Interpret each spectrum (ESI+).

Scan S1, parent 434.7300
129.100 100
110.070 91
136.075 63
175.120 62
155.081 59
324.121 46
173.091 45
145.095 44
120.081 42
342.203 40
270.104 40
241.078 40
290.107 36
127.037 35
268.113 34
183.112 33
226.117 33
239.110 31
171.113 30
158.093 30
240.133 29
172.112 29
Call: Small ions: 172.112 C12H14N+, 145.095 C6H13N2O2+. Formula: undetermined. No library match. RT = 165 s

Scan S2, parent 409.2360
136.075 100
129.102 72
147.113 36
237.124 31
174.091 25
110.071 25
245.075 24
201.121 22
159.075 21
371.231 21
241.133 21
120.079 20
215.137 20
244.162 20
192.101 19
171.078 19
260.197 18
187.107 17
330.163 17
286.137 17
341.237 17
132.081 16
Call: Small ions: 132.081 C9H10N+. Formula: undetermined. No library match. RT = 194 s

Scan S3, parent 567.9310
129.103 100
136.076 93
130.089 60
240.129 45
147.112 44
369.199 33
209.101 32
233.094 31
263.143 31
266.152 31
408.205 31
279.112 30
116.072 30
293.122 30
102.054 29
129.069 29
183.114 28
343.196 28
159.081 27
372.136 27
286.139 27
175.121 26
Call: Small ions: 136.076 C8H10NO+, 129.069 C10H9+, 102.054 C4H8NO2+. Formula: undetermined. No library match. RT = 196 s

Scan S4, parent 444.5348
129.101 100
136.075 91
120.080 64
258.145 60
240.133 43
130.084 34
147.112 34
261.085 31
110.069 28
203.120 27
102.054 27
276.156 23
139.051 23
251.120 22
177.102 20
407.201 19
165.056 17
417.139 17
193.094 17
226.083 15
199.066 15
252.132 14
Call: Small ions: 102.054 C4H8NO2+. Formula: undetermined. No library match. RT = 198 s

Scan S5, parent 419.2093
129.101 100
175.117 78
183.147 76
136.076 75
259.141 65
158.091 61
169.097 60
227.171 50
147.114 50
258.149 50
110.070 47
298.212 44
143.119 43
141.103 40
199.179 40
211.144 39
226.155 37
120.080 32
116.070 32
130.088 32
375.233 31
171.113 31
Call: Small ions: 116.070 C5H10NO2+. Formula: undetermined. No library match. RT = 207 s

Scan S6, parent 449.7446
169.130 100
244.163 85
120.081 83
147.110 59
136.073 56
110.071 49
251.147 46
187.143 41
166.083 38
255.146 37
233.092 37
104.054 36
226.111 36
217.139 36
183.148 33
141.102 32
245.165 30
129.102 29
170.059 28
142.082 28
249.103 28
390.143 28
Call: Small ions: 141.102 C7H13N2O+. Formula: undetermined. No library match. RT = 210 s

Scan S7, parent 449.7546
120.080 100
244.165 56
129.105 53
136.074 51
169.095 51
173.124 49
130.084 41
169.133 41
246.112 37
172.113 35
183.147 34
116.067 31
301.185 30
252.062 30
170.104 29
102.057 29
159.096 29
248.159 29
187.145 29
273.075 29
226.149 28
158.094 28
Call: Formula: undetermined. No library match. RT = 212 s

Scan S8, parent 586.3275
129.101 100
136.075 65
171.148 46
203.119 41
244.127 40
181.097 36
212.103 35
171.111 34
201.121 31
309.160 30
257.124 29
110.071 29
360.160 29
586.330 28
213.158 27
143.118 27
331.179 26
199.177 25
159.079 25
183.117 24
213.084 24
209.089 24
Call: Small ions: 143.118 C7H15N2O+. Formula: undetermined. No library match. RT = 221 s

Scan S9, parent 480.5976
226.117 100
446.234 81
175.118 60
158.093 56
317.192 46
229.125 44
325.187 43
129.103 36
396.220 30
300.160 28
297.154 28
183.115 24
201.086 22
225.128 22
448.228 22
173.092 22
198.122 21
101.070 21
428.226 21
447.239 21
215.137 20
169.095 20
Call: Small ions: 101.070 C4H9N2O+. Formula: undetermined. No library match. RT = 229 s

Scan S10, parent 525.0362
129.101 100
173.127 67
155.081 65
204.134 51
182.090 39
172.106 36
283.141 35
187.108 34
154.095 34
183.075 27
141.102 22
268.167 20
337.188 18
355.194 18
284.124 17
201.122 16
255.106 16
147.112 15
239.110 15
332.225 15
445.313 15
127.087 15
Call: Small ions: 141.102 C7H13N2O+. Formula: undetermined. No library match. RT = 230 s

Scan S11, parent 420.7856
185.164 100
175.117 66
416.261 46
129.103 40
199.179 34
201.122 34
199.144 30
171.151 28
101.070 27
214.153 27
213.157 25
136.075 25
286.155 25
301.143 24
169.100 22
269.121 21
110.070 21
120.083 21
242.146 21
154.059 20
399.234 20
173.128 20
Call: Small ions: 169.100 C13H13+, 101.070 C4H9N2O+. Formula: undetermined. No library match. RT = 240 s

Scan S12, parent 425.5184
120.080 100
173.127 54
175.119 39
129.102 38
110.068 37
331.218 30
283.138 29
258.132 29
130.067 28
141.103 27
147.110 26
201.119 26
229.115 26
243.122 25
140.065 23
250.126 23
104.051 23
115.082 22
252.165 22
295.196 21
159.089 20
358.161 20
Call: Formula: undetermined. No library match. RT = 253 s

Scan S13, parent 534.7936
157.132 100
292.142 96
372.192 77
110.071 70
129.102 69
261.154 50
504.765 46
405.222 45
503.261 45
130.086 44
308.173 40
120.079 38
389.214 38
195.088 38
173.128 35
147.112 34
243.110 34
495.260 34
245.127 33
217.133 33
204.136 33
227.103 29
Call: Formula: undetermined. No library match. RT = 268 s

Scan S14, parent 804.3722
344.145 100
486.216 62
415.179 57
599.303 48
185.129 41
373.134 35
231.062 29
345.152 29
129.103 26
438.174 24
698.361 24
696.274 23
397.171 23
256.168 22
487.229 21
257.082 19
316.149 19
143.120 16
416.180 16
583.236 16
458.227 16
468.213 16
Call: Formula: undetermined. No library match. RT = 273 s

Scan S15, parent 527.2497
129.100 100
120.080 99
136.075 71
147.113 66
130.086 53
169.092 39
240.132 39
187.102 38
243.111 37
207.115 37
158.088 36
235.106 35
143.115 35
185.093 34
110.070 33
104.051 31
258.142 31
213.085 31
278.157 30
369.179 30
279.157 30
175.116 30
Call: Small ions: 130.086 C6H12NO2+. Formula: undetermined. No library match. RT = 282 s

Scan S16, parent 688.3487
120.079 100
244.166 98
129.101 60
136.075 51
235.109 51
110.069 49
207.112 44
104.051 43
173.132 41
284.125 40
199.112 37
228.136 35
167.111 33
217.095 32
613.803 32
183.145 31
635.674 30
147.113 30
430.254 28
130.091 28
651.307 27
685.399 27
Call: Small ions: 173.132 C13H17+. Formula: undetermined. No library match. RT = 283 s

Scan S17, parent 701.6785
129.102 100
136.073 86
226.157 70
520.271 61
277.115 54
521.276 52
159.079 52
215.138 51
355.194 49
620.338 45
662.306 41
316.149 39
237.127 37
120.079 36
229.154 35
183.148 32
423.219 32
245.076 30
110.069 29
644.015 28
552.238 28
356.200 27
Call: Formula: undetermined. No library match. RT = 296 s

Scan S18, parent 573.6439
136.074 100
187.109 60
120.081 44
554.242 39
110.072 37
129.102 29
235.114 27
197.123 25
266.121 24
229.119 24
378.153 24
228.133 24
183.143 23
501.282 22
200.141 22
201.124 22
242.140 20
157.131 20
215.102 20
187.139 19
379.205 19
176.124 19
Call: Formula: undetermined. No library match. RT = 301 s

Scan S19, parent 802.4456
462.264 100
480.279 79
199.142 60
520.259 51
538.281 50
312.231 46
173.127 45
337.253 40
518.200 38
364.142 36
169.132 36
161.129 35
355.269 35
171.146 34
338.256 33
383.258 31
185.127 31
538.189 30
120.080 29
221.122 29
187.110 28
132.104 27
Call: Formula: undetermined. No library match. RT = 308 s

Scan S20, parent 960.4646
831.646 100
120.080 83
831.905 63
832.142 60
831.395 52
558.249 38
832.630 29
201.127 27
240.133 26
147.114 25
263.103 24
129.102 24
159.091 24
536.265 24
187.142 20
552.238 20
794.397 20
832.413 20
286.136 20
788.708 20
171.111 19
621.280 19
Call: Formula: undetermined. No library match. RT = 322 s

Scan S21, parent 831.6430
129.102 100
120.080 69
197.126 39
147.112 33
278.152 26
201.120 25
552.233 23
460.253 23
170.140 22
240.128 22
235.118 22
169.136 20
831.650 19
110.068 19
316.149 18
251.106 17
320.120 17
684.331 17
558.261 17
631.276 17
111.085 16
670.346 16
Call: Formula: undetermined. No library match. RT = 324 s

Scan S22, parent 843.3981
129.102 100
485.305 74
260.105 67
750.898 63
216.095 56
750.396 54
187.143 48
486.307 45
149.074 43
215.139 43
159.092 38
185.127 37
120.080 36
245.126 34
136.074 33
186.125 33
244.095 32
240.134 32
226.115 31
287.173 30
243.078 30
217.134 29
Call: Formula: undetermined. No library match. RT = 325 s

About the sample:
Organism or sample type: Mus musculus
Mass spectrometer: maXis
Preparation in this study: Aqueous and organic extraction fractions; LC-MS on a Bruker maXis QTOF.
Extract: aqueous
Dataset: Mouse dataset
Accession: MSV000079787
